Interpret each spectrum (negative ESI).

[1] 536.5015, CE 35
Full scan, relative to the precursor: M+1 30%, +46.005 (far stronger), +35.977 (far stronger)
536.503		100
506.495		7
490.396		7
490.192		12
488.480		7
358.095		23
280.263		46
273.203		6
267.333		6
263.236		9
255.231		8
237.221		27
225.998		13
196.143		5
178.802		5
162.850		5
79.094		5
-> Ion C34H66NO3-, likely [M-H]- of C34H67NO3; structure open. A better scan would help confirm this. Confidence 0.75. RT = 7.7 min.
Assigned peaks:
536.503 precursor
506.495 C33H64NO2- (loss of CH2O)
488.480 C33H62NO- (loss of CH4O2)
280.263 C18H34NO-
263.236 C18H31O-
255.231 C16H31O2-
237.221 C16H29O-

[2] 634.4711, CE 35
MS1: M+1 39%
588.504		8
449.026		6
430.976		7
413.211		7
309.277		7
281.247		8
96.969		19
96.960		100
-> Formula candidates: C34H70NO5P2- 0.21. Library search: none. RT = 7.7 min

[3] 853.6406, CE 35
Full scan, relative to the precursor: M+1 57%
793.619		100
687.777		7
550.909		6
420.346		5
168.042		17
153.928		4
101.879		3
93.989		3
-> Tentatively the lipid PE-Cer 44:4;O2 (C46H87N2O6P, [M+CH3COO]-). A better scan would help confirm this. Confidence 0.68. RT = 7.7 min.
Assigned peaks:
793.619 C46H86N2O6P- (loss of C2H4O2)
420.346 C26H46NO3-
168.042 C4H11NO4P-

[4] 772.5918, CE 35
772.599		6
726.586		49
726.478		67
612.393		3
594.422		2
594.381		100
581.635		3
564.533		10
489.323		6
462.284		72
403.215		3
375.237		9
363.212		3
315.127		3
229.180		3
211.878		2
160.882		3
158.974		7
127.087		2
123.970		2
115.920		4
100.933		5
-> Ion formula C43H82NO10-; adduct and structure open. Much of the strong signal is not assigned to this ion. The spectrum may be mixed. RT = 7.8 min

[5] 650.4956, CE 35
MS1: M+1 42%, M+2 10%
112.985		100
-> Tentatively the lipid Cer 34:1;O2 (C34H67NO3, [M+CF3COO]-). This ion alone may not settle the call. Confidence 0.56. RT = 7.8 min.
Assigned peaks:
112.985 C2F3O2-

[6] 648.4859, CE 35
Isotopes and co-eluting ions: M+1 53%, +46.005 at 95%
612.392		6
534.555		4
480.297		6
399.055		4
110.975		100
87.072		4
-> Formula candidates: C35H70NO7S- 0.28. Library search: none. RT = 7.8 min

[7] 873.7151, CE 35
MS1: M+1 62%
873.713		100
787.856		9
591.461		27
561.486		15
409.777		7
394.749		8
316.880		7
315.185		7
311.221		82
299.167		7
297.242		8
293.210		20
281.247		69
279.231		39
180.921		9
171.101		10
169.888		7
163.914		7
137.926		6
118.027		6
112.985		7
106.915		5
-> Ion formula probably C54H97O8-. Confidence 0.55. RT = 7.7 min.
Assigned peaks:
873.713 precursor
591.461 C36H63O6-
561.486 C36H65O4-
311.221 C18H31O4-
299.167 C19H23O3-
297.242 C18H33O3-
293.210 C18H29O3-
281.247 C18H33O2-
279.231 C18H31O2-
171.101 C9H15O3-

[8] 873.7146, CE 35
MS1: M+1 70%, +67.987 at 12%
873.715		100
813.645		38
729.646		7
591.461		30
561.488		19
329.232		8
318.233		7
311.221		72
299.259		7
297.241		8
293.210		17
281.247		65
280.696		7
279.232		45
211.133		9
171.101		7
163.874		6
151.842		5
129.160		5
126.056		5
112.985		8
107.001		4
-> Ion formula probably C54H97O8-. Confidence 0.55. RT = 7.8 min.
Assigned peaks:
873.715 precursor
729.646 C51H85O2-
591.461 C36H63O6-
561.488 C36H65O4-
329.232 C18H33O5-
311.221 C18H31O4-
299.259 C18H35O3-
297.241 C18H33O3-
293.210 C18H29O3-
281.247 C18H33O2-
279.232 C18H31O2-
211.133 C12H19O3-
171.101 C9H15O3-

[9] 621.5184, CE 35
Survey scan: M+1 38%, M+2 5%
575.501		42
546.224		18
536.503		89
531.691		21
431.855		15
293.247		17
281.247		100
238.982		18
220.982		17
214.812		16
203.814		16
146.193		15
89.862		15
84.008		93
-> Formula candidates: C37H69N2O5- 0.35. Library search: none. RT = 7.8 min

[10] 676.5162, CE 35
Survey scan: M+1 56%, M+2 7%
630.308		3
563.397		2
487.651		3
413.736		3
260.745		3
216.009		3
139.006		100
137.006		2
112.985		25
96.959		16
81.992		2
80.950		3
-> Ion formula C38H71NNaO7-; adduct and structure open. This ion alone may not settle the call. Much of the strong signal is not assigned to this ion. RT = 7.8 min

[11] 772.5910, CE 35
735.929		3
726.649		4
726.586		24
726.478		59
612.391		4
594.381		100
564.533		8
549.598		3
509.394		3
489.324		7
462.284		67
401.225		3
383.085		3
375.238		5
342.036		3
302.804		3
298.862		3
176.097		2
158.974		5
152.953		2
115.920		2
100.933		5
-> Ion formula C43H82NO10-; adduct and structure open. Much of the strong signal is not assigned to this ion. The spectrum may be mixed. RT = 7.7 min

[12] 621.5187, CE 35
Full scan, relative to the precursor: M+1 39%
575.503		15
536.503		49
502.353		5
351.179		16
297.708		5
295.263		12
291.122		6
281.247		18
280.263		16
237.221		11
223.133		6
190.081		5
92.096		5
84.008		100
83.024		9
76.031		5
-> Formula candidates: C37H69N2O5- 0.40. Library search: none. RT = 7.7 min

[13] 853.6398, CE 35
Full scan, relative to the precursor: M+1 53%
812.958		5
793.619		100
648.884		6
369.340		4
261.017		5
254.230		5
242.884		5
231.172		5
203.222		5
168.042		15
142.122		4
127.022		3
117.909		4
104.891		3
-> Tentatively the lipid PE-Cer 44:4;O2 (C46H87N2O6P, [M+CH3COO]-). A better scan would help confirm this. Confidence 0.69. RT = 7.7 min.
Assigned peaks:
793.619 C46H86N2O6P- (loss of C2H4O2)
231.172 C11H23N2O3-
168.042 C4H11NO4P-
142.122 C8H16NO-

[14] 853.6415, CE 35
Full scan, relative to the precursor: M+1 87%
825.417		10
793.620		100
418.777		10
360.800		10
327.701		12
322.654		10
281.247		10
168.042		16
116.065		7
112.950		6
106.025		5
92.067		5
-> Tentatively the lipid PE-Cer 44:4;O2 (C46H87N2O6P, [M+CH3COO]-). A better scan would help confirm this. Confidence 0.69. RT = 7.8 min.
Assigned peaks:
793.620 C46H86N2O6P- (loss of C2H4O2)
281.247 C18H33O2-
168.042 C4H11NO4P-

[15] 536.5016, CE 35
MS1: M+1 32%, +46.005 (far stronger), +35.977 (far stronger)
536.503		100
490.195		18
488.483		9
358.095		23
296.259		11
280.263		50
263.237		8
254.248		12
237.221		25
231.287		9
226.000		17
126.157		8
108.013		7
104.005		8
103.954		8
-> Likely the lipid Cer 34:1;O2 (C34H67NO3, [M-H]-). This ion alone may not settle the call. Confidence 0.82. RT = 7.8 min.
Assigned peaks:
536.503 precursor
488.483 C33H62NO- (loss of CH4O2)
296.259 C18H34NO2-
280.263 C18H34NO-
263.237 C18H31O-
254.248 C16H32NO-
237.221 C16H29O-

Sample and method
Organism: Homo sapiens
Acquired on: Obitrap ID-X Tribrid
Study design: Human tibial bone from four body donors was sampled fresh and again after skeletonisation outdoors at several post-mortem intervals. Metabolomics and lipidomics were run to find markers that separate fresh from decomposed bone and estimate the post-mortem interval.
Time: 872 days post-mortem
Material: tibial bone
Method: HILIC, negative ESI, metabolomics
Clinical group: deceased body donor
Decomposition stage: Skeletonised
Project: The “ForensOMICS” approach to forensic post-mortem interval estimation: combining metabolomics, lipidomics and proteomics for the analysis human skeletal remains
